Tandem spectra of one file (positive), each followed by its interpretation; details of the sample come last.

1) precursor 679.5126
strong (>30%): 114.091 [C6H12NO+] 209.165 [C12H21N2O+] 228.160 [C12H22NO3+] 322.249 [C18H32N3O2+] 339.276 [C18H35N4O2+] 341.244 [C18H33N2O4+] 435.333 [C24H43N4O3+]
medium (5-30%): 96.081 [C6H10N+] 117.055 [C5H9O3+] 226.192 [C12H24N3O+] 227.176 [C12H23N2O2+] 321.265 340.260 [C18H34N3O3+] 452.359 [C24H46N5O3+] 454.339 [C23H44N5O4+] 548.436 566.448 661.533
Result: Tentative composition C36H67N6O6+. A better scan would help confirm this. Confidence 0.79. RT 8.2 min.

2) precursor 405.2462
strong (>30%): 405.246 [C18H38NaO8+ precursor]
weak (<5%): 286.177 287.183 [C13H28NaO5+] 344.222 345.225 [C16H34NaO6+ (loss of C2H4O2)]
Result: Likely formula C18H38O8 ([M+Na]+, ion C18H38NaO8+). Class: Organooxygen compounds. Another ion of the same compound would help confirm this. Confidence 0.79. RT 8.3 min.

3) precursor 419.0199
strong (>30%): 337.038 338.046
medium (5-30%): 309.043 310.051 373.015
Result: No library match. Candidate ion formulas, none certain: C19H13Cl2N2O5+ 0.75. If right, neutral C19H12Cl2N2O5, [M+H]+. If C19H13Cl2N2O5+: fragment formulas: 373.015 C18H11Cl2N2O3+, 337.038 C18H10ClN2O3+, 309.043 C17H10ClN2O2+. Mass differences fit CH2O2 to 373.015. RT 9.1 min.

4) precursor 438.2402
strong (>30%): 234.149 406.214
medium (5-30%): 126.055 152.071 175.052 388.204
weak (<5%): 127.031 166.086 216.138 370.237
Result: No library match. Candidate ion formulas, none certain: C23H37NO5P+ 0.11. Mass differences fit CH4O to 406.214. Low-mass fragments fit 152.071 C8H10NO2+, 126.055 C6H8NO2+. RT 9.3 min.

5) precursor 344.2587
strong (>30%): 344.259 [C22H34NO2+ precursor]
weak (<5%): 229.183 [C16H23N+•] 230.187
Result: Tentative composition C22H34NO2+. A better scan would help confirm this. Confidence 0.76. RT 9.8 min.

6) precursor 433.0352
strong (>30%): 337.038 [C18H10ClN2O3+ (loss of C2H5ClO2)] 338.045 [C18H11ClN2O3+•]
medium (5-30%): 309.043 [C17H10ClN2O2+] 310.050 [C17H11ClN2O2+•] 339.049 373.015 [C18H11Cl2N2O3+ (loss of C2H4O2)]
Result: Likely formula C20H14Cl2N2O5 ([M+H]+, ion C20H15Cl2N2O5+). Confidence 0.77. RT 10.2 min.

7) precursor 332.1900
strong (>30%): 184.116 [C10H18NS+] 198.149 [C11H20NO2+] 202.126 [C10H20NOS+] 248.132 [C11H22NO3S+ (loss of C5H8O)]
medium (5-30%): 85.065 [C5H9O+] 127.058 [C7H11S+] 167.089 [C10H15S+] 169.105 [C10H17S+] 186.132 213.095 [C11H17O2S+] 230.120 [C11H20NO2S+] 261.067 296.036 296.168 [C16H26NO2S+ (loss of 2 H2O)] 297.042 304.175 314.179 [C16H28NO3S+ (loss of H2O)] 332.194
Result: Likely formula C16H29NO4S ([M+H]+, ion C16H30NO4S+). Confidence 0.90. RT 11.1 min.

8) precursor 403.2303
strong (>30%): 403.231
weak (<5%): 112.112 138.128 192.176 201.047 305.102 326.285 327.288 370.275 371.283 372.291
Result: Tentative composition C24H35O3S+. A better scan would help confirm this. RT 11.3 min.

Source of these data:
Source given for the study: environmental samples
Mass spectrometer: Q Exactive
Preparation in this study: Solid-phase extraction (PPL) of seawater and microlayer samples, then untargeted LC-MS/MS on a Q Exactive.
Sample: setting: seaspray mesocosm; extract: solid-phase extraction (PPL); material: total organic matter
Title: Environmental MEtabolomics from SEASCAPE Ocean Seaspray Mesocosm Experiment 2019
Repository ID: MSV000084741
